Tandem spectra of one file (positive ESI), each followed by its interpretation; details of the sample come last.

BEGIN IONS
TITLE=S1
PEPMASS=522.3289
126.0568 13
183.1490 22 C10H19N2O+
199.1843 10
211.1410 24 C9H17N5O+•
215.1414 62
312.1940 64 C20H26NO2+
313.1868 15 C14H25N4O4+
379.4272 10
383.1531 11
409.2399 22
410.2520 16
459.5571 11
520.2568 13
522.3285 100 precursor
END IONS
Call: Ion C26H44N5O6+, likely [M+H]+ of C26H43N5O6; structure open. Likely class: Polypeptides. A better scan would help confirm this. RT = 152 s.
Possible structures for C26H43N5O6 [M+H]+ (probability): CCC(C)C(N)C(=O)N1CCCC1C(=O)N1CCCC1C(=O)N1CCCC1C(=O)NC(C(=O)O)C(C)C (in silico), p=0.08; CC(C)CC(N)C(=O)N1CCCC1C(=O)N1CCCC1C(=O)N1CCCC1C(=O)NC(C(=O)O)C(C)C (in silico), p=0.07; not listed, p=0.85

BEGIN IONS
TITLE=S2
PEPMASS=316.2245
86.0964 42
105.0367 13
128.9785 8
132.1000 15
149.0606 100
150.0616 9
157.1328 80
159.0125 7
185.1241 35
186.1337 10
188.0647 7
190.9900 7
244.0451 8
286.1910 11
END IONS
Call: The ion is C15H30N3O4+. A better scan would help confirm this. RT = 152 s

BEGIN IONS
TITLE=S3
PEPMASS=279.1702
84.0822 5
86.0950 12
93.0678 5
103.0506 5 C3H7N2O2+ (C12H16O lost)
104.0521 9
120.0799 100 C8H10N+ (C7H13NO3 lost)
132.1026 5
150.0589 8
166.0838 6
211.0728 6
233.1639 5 C14H21N2O+ (CH2O2 lost)
234.0451 6
234.1693 8
279.1736 34
END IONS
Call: Ion C15H23N2O3+, likely [M+H]+ of C15H22N2O3; structure open. A better scan would help confirm this. RT = 153 s

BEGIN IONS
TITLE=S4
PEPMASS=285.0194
92.0476 36
108.0433 17 C6H6NO+ (C4H4ClN3OS lost)
130.0149 12
156.0104 100 C6H6NO2S+ (C4H4ClN3 lost)
157.0144 7
187.9268 8
187.9789 7
234.0462 20
235.0451 9
280.0529 13
280.0970 8
281.0582 8
283.1136 10
285.0222 83 precursor
END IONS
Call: [M+H]+ of C10H9ClN4O2S; best candidate, uncertain: Sulfachloropyridazine, Nc1ccc(S(=O)(=O)Nc2ccc(Cl)nn2)cc1. Likely class: Benzene and substituted derivatives. RT = 154 s.
Possible structures for C10H9ClN4O2S [M+H]+ (probability): Sulfachloropyridazine, Nc1ccc(S(=O)(=O)Nc2ccc(Cl)nn2)cc1, p=0.56; Sulfaclozine, Nc1ccc(S(=O)(=O)Nc2cncc(Cl)n2)cc1, p=0.27; not listed, p=0.17

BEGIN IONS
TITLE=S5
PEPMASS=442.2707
107.0463 2
150.0610 2
205.1342 15 C12H17N2O+
206.1181 51 C12H16NO2+
207.1210 7
220.1325 6 C13H18NO2+
223.1436 3 C12H19N2O2+
276.2047 7 C16H26N3O+ (C9H10O3 lost)
277.1940 7 C21H25+ (C4H11N3O4 lost)
294.2174 8 C16H28N3O2+ (C9H8O2 lost)
295.2200 2
425.2414 6 C25H33N2O4+ (NH3 lost)
426.2482 3
442.2700 100 precursor
END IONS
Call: Ion C25H36N3O4+, likely [M+H]+ of C25H35N3O4; structure open. Likely class: Phenols. RT = 155 s.
Possible structures for C25H35N3O4 [M+H]+ (probability): NCCCCN(CCCNC(=O)CCc1ccc(O)cc1)C(=O)CCc1ccc(O)cc1 (in silico), p=0.11; O=C(CCc1ccc(O)cc1)NCCCCNCCCNC(=O)CCc1ccc(O)cc1 (in silico), p=0.05; not listed, p=0.84

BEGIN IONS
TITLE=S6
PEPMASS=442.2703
107.0471 2
112.1121 2
205.1338 6 C12H17N2O+
206.1172 44 C12H16NO2+
207.1201 6
220.1344 3
223.1433 2 C12H19N2O2+
276.2099 6
277.1913 6 C16H25N2O2+ (C9H11NO2 lost)
294.2188 5 C18H30O3+•
425.2448 5 C25H33N2O4+ (NH3 lost)
442.2700 100 precursor
END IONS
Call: Ion C25H36N3O4+, likely [M+H]+ of C25H35N3O4; structure open. Likely class: Phenols. RT = 156 s.
Possible structures for C25H35N3O4 [M+H]+ (probability): NCCCCN(CCCNC(=O)CCc1ccc(O)cc1)C(=O)CCc1ccc(O)cc1 (in silico), p=0.11; O=C(CCc1ccc(O)cc1)NCCCCNCCCNC(=O)CCc1ccc(O)cc1 (in silico), p=0.05; not listed, p=0.84

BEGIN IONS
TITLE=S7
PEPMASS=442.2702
107.0479 2
149.0594 1 C9H9O2+
205.1339 6 C12H17N2O+
206.1178 28 C12H16NO2+
207.1218 5
220.1322 2 C13H18NO2+
276.2087 5 C18H28O2+•
277.1917 6 C16H25N2O2+ (C9H11NO2 lost)
278.1901 1
294.2197 4 C21H28N+ (C4H8N2O4 lost)
371.1872 1
425.2457 4
426.2466 2
442.2713 100 precursor
END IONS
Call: Ion C25H36N3O4+, likely [M+H]+ of C25H35N3O4; structure open. RT = 157 s.
Possible structures for C25H35N3O4 [M+H]+ (probability): NCCCCN(CCCNC(=O)CCc1ccc(O)cc1)C(=O)CCc1ccc(O)cc1 (in silico), p=0.11; O=C(CCc1ccc(O)cc1)NCCCCNCCCNC(=O)CCc1ccc(O)cc1 (in silico), p=0.05; not listed, p=0.84

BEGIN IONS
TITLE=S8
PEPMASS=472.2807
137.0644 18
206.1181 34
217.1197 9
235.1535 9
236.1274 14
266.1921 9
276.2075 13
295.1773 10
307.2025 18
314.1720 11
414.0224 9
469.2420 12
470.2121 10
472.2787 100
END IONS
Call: Tentative composition C26H38N3O5+. A better scan would help confirm this. RT = 159 s

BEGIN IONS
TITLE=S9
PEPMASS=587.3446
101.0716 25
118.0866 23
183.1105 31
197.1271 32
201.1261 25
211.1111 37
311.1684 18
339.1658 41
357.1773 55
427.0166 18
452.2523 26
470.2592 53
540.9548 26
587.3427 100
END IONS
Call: Low-mass fragments fit 118.0866 C5H12NO2+, 101.0716 C4H9N2O+. No confident formula. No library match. RT = 163 s

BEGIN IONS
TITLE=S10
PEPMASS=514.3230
86.0967 26 C5H12N+
156.8400 14
187.1075 100 C8H15N2O3+
188.1104 15
216.0811 12
217.1175 17 C9H17N2O4+
242.9448 12
253.1497 11 C8H21N4O5+
309.1839 12 C21H25O2+
310.2108 12 C16H28N3O3+
340.0427 14
391.2329 24
400.1636 14
437.2485 13 C22H35N3O6+•
END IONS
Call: Ion C24H44N5O7+, likely [M+H]+ of C24H43N5O7; structure open. A better scan would help confirm this. RT = 165 s

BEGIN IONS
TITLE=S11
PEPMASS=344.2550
86.0954 29 C5H12N+
163.0738 10
164.0831 5
185.1657 100
186.1672 8
199.1766 5
213.1589 80 C11H21N2O2+ (C6H13NO2 lost)
214.1664 16
231.1640 7
232.1748 14
239.1037 6
315.1953 10
327.8289 5
344.2537 22 precursor
END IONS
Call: Ion C17H34N3O4+, likely [M+H]+ of C17H33N3O4; structure open. A better scan would help confirm this. RT = 167 s.
Possible structures for C17H33N3O4 [M+H]+ (probability): Ile-Val-Ile, CCC(C)C(N)C(=O)NC(C(=O)NC(C(=O)O)C(C)CC)C(C)C, p=0.12; Ile-Val-Leu, CCC(C)C(N)C(=O)NC(C(=O)NC(CC(C)C)C(=O)O)C(C)C, p=0.05; Val-Ile-Ile, CCC(C)C(NC(=O)C(NC(=O)C(N)C(C)C)C(C)CC)C(=O)O, p=0.03; Leu-Val-Leu, CC(C)CC(N)C(=O)NC(C(=O)NC(CC(C)C)C(=O)O)C(C)C, p=0.03; Val-Ile-Leu, CCC(C)C(NC(=O)C(N)C(C)C)C(=O)NC(CC(C)C)C(=O)O, p=0.03; not listed, p=0.74

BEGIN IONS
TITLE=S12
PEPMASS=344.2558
86.0961 20 C5H12N+
133.0627 5
163.0743 16 C10H11O2+ (C7H23N3O2 lost)
164.0782 8
167.1026 4 C5H15N2O4+ (C12H19N lost)
185.1291 5 C9H17N2O2+ (C8H17NO2 lost)
185.1654 65 C10H21N2O+ (C7H13NO3 lost)
186.1655 6
213.1606 100 C11H21N2O2+ (C6H13NO2 lost)
214.1625 16
231.1637 5
232.1701 5 C15H22NO+ (C2H12N2O3 lost)
310.1138 5
325.0822 5
END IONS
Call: Ion C17H34N3O4+, likely [M+H]+ of C17H33N3O4; structure open. A better scan would help confirm this. RT = 168 s.
Possible structures for C17H33N3O4 [M+H]+ (probability): Ile-Val-Ile, CCC(C)C(N)C(=O)NC(C(=O)NC(C(=O)O)C(C)CC)C(C)C, p=0.12; Ile-Val-Leu, CCC(C)C(N)C(=O)NC(C(=O)NC(CC(C)C)C(=O)O)C(C)C, p=0.05; Val-Ile-Ile, CCC(C)C(NC(=O)C(NC(=O)C(N)C(C)C)C(C)CC)C(=O)O, p=0.03; Leu-Val-Leu, CC(C)CC(N)C(=O)NC(C(=O)NC(CC(C)C)C(=O)O)C(C)C, p=0.03; Val-Ile-Leu, CCC(C)C(NC(=O)C(N)C(C)C)C(=O)NC(CC(C)C)C(=O)O, p=0.03; not listed, p=0.74

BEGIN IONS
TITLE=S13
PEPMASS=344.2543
86.0783 6
86.0971 33 C5H12N+
87.1036 6
100.0710 6
117.0734 6
163.0725 13
185.1644 58 C10H21N2O+ (C7H13NO3 lost)
201.0135 8
201.1200 5
213.1598 100 C11H21N2O2+ (C6H13NO2 lost)
214.1558 17
231.1700 30 C11H23N2O3+ (C6H11NO lost)
294.1506 11
342.6539 6
END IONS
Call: Ion C17H34N3O4+, likely [M+H]+ of C17H33N3O4; structure open. RT = 168 s.
Possible structures for C17H33N3O4 [M+H]+ (probability): Ile-Val-Ile, CCC(C)C(N)C(=O)NC(C(=O)NC(C(=O)O)C(C)CC)C(C)C, p=0.15; Ile-Val-Leu, CCC(C)C(N)C(=O)NC(C(=O)NC(CC(C)C)C(=O)O)C(C)C, p=0.07; Val-Ile-Ile, CCC(C)C(NC(=O)C(NC(=O)C(N)C(C)C)C(C)CC)C(=O)O, p=0.04; Leu-Val-Leu, CC(C)CC(N)C(=O)NC(C(=O)NC(CC(C)C)C(=O)O)C(C)C, p=0.04; Val-Ile-Leu, CCC(C)C(NC(=O)C(N)C(C)C)C(=O)NC(CC(C)C)C(=O)O, p=0.04; not listed, p=0.66

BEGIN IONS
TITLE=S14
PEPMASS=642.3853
187.1070 28 C8H15N2O3+
197.1284 38 C10H17N2O2+
214.1540 39 C10H20N3O2+
242.1452 38 C6H20N5O5+
308.1537 12 C24H20+•
325.1838 30
326.1767 12 C9H24N7O6+
343.1952 23
456.2812 19 C21H38N5O6+ (C8H14N2O3 lost)
457.2831 17 C18H41N4O9+ (C11H11N3 lost)
471.7122 12
492.0201 11
568.2802 11
642.3851 100 precursor
END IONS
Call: Tentative composition C29H52N7O9+. A better scan would help confirm this. RT = 169 s

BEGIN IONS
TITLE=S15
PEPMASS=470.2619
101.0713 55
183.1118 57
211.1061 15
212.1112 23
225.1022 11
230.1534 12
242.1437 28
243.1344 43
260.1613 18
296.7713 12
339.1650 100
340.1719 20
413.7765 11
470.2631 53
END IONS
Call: Tentative composition C26H36N3O5+. A better scan would help confirm this. RT = 169 s

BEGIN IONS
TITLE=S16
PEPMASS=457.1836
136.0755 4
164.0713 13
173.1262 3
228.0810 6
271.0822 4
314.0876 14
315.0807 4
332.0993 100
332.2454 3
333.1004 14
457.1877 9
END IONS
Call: No confident formula. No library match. RT = 176 s

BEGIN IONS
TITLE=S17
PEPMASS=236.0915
105.0546 4 C4H9O3+ (C8H5NO lost)
116.0527 8
126.1331 3
134.0587 4
148.0377 12
153.0957 4
162.0550 100 C9H8NO2+ (C3H6O2 lost)
163.0559 10
183.0016 4
190.0498 36 C10H8NO3+ (C2H6O lost)
191.0480 3
212.9591 3
236.0881 6
END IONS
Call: Ion C12H14NO4+, likely [M+H]+ of C12H13NO4; structure open. A better scan would help confirm this. RT = 177 s.
Possible structures for C12H13NO4 [M+H]+ (probability): CCOC(=O)CC1C(=O)Nc2ccc(O)cc21 (in silico), p=0.10; not listed, p=0.90

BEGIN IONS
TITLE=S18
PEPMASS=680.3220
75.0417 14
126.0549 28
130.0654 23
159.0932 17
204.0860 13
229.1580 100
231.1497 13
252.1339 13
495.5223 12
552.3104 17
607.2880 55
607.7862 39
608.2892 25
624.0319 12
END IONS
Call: Low-mass fragments fit 130.0654 C9H8N+, 126.0549 C6H8NO2+. Often a marker: 130.0654 (indole methylene); isomers are possible. No confident formula. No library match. RT = 178 s

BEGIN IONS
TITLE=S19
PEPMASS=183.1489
83.0458 6
85.0679 8
113.9672 8
129.0522 7
131.9713 11
136.9568 6
145.0641 7
153.9814 7
156.1126 8
156.1379 100 C9H18NO+ (HCN lost)
157.1378 7
159.9694 16
174.9891 7
183.1486 52 precursor
END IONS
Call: Ion C10H19N2O+, likely [M+H]+ of C10H18N2O; structure open. A better scan would help confirm this. RT = 182 s

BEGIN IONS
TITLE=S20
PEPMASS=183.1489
100.0746 7 C5H10NO+ (C5H9N lost)
112.0795 8
113.9616 6
118.9429 5
131.9733 5
141.9623 14
150.0597 7
151.0473 6
156.1389 100 C9H18NO+ (HCN lost)
159.9701 17
161.0969 5
165.1251 7
177.9641 6
183.1485 73 precursor
END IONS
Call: Ion C10H19N2O+, likely [M+H]+ of C10H18N2O; structure open. RT = 184 s

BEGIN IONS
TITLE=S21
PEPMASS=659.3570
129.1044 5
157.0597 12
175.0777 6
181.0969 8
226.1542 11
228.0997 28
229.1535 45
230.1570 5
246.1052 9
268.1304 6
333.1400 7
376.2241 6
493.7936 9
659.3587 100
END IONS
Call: Low-mass fragments fit 157.0597 C6H9N2O3+. No confident formula. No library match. RT = 185 s

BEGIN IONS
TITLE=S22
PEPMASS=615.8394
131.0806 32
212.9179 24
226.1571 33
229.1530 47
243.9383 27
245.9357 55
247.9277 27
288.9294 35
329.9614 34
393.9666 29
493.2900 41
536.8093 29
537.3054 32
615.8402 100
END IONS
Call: Likely inorganic or metal-containing ion. RT = 185 s

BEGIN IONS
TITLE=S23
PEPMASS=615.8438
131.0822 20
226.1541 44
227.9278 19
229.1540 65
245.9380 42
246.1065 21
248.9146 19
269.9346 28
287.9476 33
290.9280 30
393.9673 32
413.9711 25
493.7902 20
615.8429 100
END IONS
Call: Likely inorganic or metal-containing ion. RT = 186 s

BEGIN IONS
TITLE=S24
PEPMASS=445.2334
137.0602 47 C8H9O2+
138.0642 6
139.0654 3
179.0695 7 C10H11O3+
198.1164 2
249.1603 5 C14H21N2O2+ (C10H12O4 lost)
250.1439 49 C14H20NO3+ (C10H13NO3 lost)
251.1460 10
267.1686 52 C14H23N2O3+ (C10H10O3 lost)
268.1774 9 C14H24N2O3+•
303.1759 6
337.0995 2
408.2786 2
445.2347 100 precursor
END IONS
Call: [M+H]+ of C24H32N2O6; best candidate, uncertain: JBIR-94, COc1cc(CCC(=O)NCCCCNC(=O)CCc2ccc(O)c(OC)c2)ccc1O. Likely class: Phenols. RT = 187 s.
Possible structures for C24H32N2O6 [M+H]+ (probability): JBIR-94, COc1cc(CCC(=O)NCCCCNC(=O)CCc2ccc(O)c(OC)c2)ccc1O, p=0.65; not listed, p=0.35

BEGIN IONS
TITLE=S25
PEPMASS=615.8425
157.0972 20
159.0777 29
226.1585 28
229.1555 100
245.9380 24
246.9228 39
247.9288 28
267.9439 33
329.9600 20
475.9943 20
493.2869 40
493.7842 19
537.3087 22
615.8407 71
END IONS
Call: Likely inorganic or metal-containing ion. RT = 187 s

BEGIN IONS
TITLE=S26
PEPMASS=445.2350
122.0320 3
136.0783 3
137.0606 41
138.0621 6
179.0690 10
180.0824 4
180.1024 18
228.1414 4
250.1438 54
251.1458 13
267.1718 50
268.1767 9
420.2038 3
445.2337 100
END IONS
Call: Tentative composition C24H33N2O6+. A better scan would help confirm this. RT = 189 s

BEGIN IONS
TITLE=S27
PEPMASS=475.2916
77.8835 6
86.0953 7 C5H12N+
120.0812 14 C8H10N+
185.0247 7
229.1284 7 C9H17N4O3+
229.1550 100 C11H21N2O3+
230.1579 21
234.1161 7
247.1493 8
248.1549 7
342.2073 9 C21H28NO3+ (C4H11N3O2 lost)
352.6827 7
376.2389 7 C24H30N3O+ (CH9NO4 lost)
475.2889 8 precursor
END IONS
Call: Tentative composition C25H39N4O5+. RT = 189 s.
Possible structures for C25H38N4O5 [M+H]+ (probability): CCC(C)C(NC(=O)C1CCCN1C(=O)C(NC(=O)C(N)Cc1ccccc1)C(C)C)C(=O)O (in silico), p=0.04; CC(C)CC(NC(=O)C1CCCN1C(=O)C(NC(=O)C(N)Cc1ccccc1)C(C)C)C(=O)O (in silico), p=0.04; CCC(C)C(NC(=O)C1CCCN1C(=O)C(Cc1ccccc1)NC(=O)C(N)C(C)C)C(=O)O (in silico), p=0.03; not listed, p=0.89

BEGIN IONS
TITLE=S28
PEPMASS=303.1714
124.0378 9
124.0738 15
142.1214 8 C8H16NO+ (C9H7NO2 lost)
180.1018 100 C10H14NO2+ (C7H9NO lost)
181.1020 12
184.1165 11
204.9985 9
220.0090 9
245.1199 11
261.1881 11
286.0936 9
290.1364 9
301.1762 14
303.1756 22
END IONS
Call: Ion C17H23N2O3+, likely [M+H]+ of C17H22N2O3; structure open. A better scan would help confirm this. RT = 194 s

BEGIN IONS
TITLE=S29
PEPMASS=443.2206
117.0327 7 C8H5O+
145.0281 46 C9H5O2+
149.0592 8 C9H9O2+
177.0535 100 C10H9O3+
178.0599 13
207.0020 6
250.1421 7 C14H20NO3+ (C10H11NO3 lost)
259.9248 8
267.1672 28
268.1722 16
299.9576 6
425.1118 6
430.0089 7
443.2199 41 precursor
END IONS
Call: Tentative composition C24H31N2O6+. A better scan would help confirm this. RT = 199 s

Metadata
Sample origin: Homo sapiens
Acquired on: impact
Preparation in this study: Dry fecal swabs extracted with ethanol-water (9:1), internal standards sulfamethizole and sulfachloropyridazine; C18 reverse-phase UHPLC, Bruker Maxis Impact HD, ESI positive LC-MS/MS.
Clinical group: healthy
Time: day 2
Extract: ethanol-water (9:1)
Material: feces
Method: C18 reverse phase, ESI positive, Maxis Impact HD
Study: Malawi Legume Study
Accession: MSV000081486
